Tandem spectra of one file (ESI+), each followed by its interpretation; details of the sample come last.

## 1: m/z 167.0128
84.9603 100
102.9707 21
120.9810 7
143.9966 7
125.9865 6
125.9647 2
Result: Likely inorganic or metal-containing ion. Eluted at 3.7 min.

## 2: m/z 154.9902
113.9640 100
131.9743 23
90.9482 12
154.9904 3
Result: Likely inorganic or metal-containing ion. Eluted at 3.7 min.

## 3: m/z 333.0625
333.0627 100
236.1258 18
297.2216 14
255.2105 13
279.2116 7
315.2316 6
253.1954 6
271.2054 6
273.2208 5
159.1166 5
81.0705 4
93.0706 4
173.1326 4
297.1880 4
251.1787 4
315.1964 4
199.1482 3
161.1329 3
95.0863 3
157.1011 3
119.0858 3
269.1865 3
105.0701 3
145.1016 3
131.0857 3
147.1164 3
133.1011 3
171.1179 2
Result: Composition C12H14N4NaO4S+; not identified further. Another ion of the same compound would help confirm this. Eluted at 3.8 min.

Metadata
Organism: Mus musculus
Mass spectrometer: Q Exactive
Study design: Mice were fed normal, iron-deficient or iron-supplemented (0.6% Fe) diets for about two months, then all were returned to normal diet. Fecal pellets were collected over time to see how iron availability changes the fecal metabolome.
Time: day 19
Method: C18 reverse phase, ESI positive, Q Exactive, microflow
Extract: methanol-water (4:1)
Material: feces
Diet phase: returned to normal diet
Treatment: iron-deficient diet
Health: healthy
Data set: 09182020 Mouse diet study microflow
